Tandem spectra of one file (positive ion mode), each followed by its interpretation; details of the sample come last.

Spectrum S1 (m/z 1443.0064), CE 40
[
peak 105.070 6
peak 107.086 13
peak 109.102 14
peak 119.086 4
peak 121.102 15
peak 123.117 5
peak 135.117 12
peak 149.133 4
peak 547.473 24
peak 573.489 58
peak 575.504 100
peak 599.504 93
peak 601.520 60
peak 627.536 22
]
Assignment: Ion formula probably C79H146NO17P2+. Much of the strong signal is not assigned to this ion. Elutes at 9.4 min.

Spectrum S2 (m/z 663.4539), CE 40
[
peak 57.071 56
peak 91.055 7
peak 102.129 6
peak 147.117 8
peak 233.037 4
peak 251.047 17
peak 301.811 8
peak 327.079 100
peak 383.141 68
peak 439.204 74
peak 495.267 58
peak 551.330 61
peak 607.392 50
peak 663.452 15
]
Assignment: Small ions: 147.117 C11H15+, 102.129 C6H16N+, 91.055 C7H7+, 57.071 C4H9+. Elutes at 9.4 min.

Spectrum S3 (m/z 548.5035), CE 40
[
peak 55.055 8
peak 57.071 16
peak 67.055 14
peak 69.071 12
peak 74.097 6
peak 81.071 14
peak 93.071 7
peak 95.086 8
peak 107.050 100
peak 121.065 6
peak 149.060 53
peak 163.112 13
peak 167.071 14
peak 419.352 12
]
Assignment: [M+NH4]+ of C35H62O3; probably Irganox 1076, CCCCCCCCCCCCCCCCCCOC(=O)CCc1cc(C(C)(C)C)c(O)c(C(C)(C)C)c1 or a near isomer. Elutes at 9.4 min.
Possible structures for C35H62O3 [M+NH4]+ (probability): Irganox 1076, CCCCCCCCCCCCCCCCCCOC(=O)CCc1cc(C(C)(C)C)c(O)c(C(C)(C)C)c1 79% | something else 21%
Peak formulas, by exact mass: 167.071 = C9H11O3+ | 163.112 = C11H15O+ | 149.060 = C9H9O2+ | 121.065 = C8H9O+ | 107.050 = C7H7O+ | 95.086 = C7H11+ | 93.071 = C7H9+ | 81.071 = C6H9+ | 69.071 = C5H9+ | 67.055 = C5H7+ | 57.071 = C4H9+ | 55.055 = C4H7+

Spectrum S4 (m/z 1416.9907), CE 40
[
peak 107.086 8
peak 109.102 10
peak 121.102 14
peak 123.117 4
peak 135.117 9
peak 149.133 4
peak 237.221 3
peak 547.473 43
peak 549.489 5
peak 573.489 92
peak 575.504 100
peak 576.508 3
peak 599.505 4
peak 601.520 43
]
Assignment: Ion formula probably C77H144NO17P2+. Much of the strong signal is not assigned to this ion. Elutes at 9.4 min.

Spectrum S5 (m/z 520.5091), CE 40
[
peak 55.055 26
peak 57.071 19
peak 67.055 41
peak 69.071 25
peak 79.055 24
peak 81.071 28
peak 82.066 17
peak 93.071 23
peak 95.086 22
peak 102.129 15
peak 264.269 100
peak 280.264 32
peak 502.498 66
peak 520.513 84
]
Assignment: The ion is C34H66NO2+. Elutes at 9.3 min.
Peak formulas, by exact mass: 520.513 = C34H66NO2+ precursor | 102.129 = C6H16N+ | 95.086 = C7H11+ | 93.071 = C7H9+ | 82.066 = C5H8N+ | 81.071 = C6H9+ | 79.055 = C6H7+ | 69.071 = C5H9+ | 67.055 = C5H7+ | 57.071 = C4H9+ | 55.055 = C4H7+

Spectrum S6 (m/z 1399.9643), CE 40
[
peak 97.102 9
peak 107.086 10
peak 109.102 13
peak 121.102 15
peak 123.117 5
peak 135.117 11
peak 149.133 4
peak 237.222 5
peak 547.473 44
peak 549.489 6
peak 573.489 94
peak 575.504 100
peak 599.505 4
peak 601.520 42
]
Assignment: Ion formula probably C77H141O17P2+. Much of the strong signal is not assigned to this ion. Elutes at 9.4 min.

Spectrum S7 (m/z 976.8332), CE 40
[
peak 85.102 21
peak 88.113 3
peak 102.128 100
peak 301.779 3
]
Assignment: Ion formula probably C63H110NO6+. Elutes at 9.4 min.
Peak formulas, by exact mass: 85.102 = C6H13+

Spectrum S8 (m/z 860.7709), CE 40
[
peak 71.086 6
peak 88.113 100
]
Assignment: Ion formula probably C54H102NO6+. Elutes at 9.3 min.
Peak formulas, by exact mass: 71.086 = C5H11+

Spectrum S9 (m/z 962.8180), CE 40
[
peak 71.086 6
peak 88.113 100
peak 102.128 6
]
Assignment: Ion formula probably C62H108NO6+. Elutes at 9.4 min.
Peak formulas, by exact mass: 71.086 = C5H11+

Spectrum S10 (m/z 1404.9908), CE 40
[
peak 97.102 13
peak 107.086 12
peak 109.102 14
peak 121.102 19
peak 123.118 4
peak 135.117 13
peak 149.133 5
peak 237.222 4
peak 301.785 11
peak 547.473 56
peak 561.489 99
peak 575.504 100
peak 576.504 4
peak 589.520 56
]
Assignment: Small ions: 121.102 C9H13+, 109.102 C8H13+, 107.086 C8H11+, 97.102 C7H13+. Elutes at 9.4 min.

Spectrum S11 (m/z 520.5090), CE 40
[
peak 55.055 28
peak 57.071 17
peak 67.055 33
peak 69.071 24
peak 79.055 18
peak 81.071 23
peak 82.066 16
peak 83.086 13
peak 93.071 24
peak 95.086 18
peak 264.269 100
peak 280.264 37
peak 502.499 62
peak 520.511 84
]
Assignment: The ion is C34H66NO2+. Elutes at 9.4 min.
Peak formulas, by exact mass: 520.511 = C34H66NO2+ precursor | 95.086 = C7H11+ | 93.071 = C7H9+ | 83.086 = C6H11+ | 82.066 = C5H8N+ | 81.071 = C6H9+ | 79.055 = C6H7+ | 69.071 = C5H9+ | 67.055 = C5H7+ | 57.071 = C4H9+ | 55.055 = C4H7+

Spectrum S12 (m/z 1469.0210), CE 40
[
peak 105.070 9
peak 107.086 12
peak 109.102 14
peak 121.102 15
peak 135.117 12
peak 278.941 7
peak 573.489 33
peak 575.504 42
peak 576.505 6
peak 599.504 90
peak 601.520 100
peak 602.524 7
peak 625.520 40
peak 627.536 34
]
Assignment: Ion formula probably C81H148NO17P2+. Much of the strong signal is not assigned to this ion. Elutes at 9.4 min.

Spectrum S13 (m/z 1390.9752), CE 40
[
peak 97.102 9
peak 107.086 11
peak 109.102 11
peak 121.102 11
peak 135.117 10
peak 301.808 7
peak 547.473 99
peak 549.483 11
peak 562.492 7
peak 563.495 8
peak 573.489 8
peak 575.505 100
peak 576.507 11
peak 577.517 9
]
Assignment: The ion is C75H142NO17P2+. Much of the strong signal is not assigned to this ion. Elutes at 9.5 min.

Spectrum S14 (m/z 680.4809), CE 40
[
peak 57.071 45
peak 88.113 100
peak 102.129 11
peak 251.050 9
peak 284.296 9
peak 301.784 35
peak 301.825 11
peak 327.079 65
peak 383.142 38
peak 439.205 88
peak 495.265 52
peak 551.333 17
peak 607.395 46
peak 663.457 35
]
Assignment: Ion formula probably C42H67NO4P+. Elutes at 9.3 min.
Peak formulas, by exact mass: 663.457 = C42H64O4P+ (NH3 lost) | 607.395 = C38H56O4P+ (C4H11N lost) | 551.333 = C34H48O4P+ | 439.205 = C26H32O4P+ | 284.296 = C18H38NO+ | 57.071 = C4H9+

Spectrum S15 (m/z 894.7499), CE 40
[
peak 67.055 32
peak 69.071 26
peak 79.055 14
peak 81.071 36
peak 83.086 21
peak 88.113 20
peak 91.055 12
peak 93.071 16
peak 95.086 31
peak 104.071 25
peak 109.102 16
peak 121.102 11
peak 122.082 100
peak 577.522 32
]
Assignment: Small ions: 122.082 C4H12NO3+, 121.102 C9H13+, 109.102 C8H13+, 104.071 C4H10NO2+, 95.086 C7H11+, 93.071 C7H9+, 91.055 C7H7+, 88.113 C5H14N+, 83.086 C6H11+, 81.071 C6H9+, 79.055 C6H7+, 69.071 C5H9+, 67.055 C5H7+. Elutes at 9.3 min.

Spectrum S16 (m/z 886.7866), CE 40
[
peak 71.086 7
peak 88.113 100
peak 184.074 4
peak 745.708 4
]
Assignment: Small ions: 88.113 C5H14N+, 71.086 C5H11+. Elutes at 9.4 min.

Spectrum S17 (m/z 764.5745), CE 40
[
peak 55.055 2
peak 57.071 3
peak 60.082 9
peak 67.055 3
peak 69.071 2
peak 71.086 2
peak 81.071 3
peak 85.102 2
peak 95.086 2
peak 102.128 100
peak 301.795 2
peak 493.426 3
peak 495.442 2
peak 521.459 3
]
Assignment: Small ions: 102.128 C6H16N+, 60.082 C3H10N+. Elutes at 9.4 min.

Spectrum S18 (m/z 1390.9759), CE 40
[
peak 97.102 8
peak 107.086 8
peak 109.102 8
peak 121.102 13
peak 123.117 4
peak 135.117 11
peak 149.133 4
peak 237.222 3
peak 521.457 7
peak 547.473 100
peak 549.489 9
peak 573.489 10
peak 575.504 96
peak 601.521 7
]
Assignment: The ion is C75H142NO17P2+. Much of the strong signal is not assigned to this ion. Elutes at 9.4 min.

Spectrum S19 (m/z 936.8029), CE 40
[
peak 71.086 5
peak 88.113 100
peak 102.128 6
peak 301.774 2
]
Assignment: Ion formula probably C60H106NO6+. Elutes at 9.4 min.
Peak formulas, by exact mass: 71.086 = C5H11+

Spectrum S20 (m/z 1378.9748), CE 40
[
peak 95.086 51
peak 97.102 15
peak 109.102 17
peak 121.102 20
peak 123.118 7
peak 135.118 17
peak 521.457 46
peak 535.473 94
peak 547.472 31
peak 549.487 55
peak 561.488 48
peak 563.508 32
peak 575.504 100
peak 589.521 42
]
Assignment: Small ions: 135.118 C10H15+, 123.118 C9H15+, 121.102 C9H13+, 109.102 C8H13+, 97.102 C7H13+, 95.086 C7H11+. Elutes at 9.4 min.

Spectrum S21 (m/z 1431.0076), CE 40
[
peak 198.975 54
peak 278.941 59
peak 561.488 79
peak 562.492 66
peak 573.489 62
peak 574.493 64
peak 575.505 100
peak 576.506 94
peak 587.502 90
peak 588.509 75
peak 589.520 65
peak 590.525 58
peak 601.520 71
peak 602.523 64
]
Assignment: No confident match or formula. Elutes at 9.5 min.

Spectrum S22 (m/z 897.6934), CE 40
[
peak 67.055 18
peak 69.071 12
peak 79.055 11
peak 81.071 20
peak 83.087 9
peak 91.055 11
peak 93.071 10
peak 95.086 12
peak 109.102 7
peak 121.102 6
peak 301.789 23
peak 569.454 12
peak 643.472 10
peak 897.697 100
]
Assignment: The ion is C57H94NaO6+. Elutes at 9.4 min.
Peak formulas, by exact mass: 897.697 = C57H94NaO6+ precursor | 121.102 = C9H13+ | 109.102 = C8H13+ | 95.086 = C7H11+ | 93.071 = C7H9+ | 91.055 = C7H7+ | 83.087 = C6H11+ | 81.071 = C6H9+ | 79.055 = C6H7+ | 69.071 = C5H9+ | 67.055 = C5H7+

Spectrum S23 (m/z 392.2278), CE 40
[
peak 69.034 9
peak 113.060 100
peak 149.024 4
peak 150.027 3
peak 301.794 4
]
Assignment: [M+NH4]+ of C18H30O8; best candidate, uncertain: C=C(C)C(=O)OCCOCCOCCOCCOCCOC(=O)C(=C)C. Elutes at 9.3 min.
Possible structures for C18H30O8 [M+NH4]+ (probability): C=C(C)C(=O)OCCOCCOCCOCCOCCOC(=O)C(=C)C 68% | something else 32%
Peak formulas, by exact mass: 149.024 = C8H5O3+ | 113.060 = C6H9O2+ | 69.034 = C4H5O+

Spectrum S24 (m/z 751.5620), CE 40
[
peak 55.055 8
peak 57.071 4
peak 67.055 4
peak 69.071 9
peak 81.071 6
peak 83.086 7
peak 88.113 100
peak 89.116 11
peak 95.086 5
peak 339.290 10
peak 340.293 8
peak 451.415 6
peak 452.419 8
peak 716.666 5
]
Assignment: Small ions: 95.086 C7H11+, 88.113 C5H14N+, 83.086 C6H11+, 81.071 C6H9+, 69.071 C5H9+, 55.055 C4H7+. Elutes at 9.4 min.

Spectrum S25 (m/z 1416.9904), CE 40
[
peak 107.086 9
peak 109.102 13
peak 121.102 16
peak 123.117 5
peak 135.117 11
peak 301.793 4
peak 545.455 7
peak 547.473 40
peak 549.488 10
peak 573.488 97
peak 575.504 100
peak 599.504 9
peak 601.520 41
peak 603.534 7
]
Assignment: Ion formula probably C77H144NO17P2+. Much of the strong signal is not assigned to this ion. Elutes at 9.4 min.

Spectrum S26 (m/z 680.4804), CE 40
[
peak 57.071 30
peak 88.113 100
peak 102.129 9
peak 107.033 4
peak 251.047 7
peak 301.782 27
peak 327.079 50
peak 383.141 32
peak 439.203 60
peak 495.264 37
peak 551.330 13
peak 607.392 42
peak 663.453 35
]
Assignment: The ion is C42H67NO4P+. Another ion of the same compound would help confirm this. Elutes at 9.4 min.

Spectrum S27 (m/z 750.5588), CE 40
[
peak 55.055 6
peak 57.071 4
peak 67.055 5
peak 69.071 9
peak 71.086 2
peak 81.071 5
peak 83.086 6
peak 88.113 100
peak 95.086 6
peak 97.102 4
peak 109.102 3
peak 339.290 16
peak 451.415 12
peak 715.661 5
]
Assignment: Small ions: 95.086 C7H11+, 88.113 C5H14N+, 83.086 C6H11+, 81.071 C6H9+, 69.071 C5H9+, 55.055 C4H7+. Elutes at 9.4 min.

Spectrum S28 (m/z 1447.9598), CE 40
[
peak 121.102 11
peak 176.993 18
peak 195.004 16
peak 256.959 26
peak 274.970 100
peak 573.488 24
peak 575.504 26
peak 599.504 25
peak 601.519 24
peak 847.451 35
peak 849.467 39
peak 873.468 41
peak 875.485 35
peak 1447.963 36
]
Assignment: Tentatively the lipid CL 70:6 (C79H142O17P2, [M+Na]+). Much of the strong signal is not assigned to this ion. Elutes at 9.4 min.

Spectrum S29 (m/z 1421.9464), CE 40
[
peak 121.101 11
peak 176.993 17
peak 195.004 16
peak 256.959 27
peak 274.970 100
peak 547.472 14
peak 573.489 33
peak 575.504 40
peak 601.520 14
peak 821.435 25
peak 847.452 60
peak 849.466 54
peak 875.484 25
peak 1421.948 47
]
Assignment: Ion formula probably C77H140NaO17P2+. Another ion of the same compound would help confirm this. Much of the strong signal is not assigned to this ion. Elutes at 9.4 min.

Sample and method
Organism or sample type: Homo sapiens; Rickettsia parkeri
Acquired on: Thermo Q Exactive HF hybrid Orbitrap
Sample metadata: treatment: Rickettsia parkeri infection; time: 4 days; material: A549 cells; strain: A549
Dataset: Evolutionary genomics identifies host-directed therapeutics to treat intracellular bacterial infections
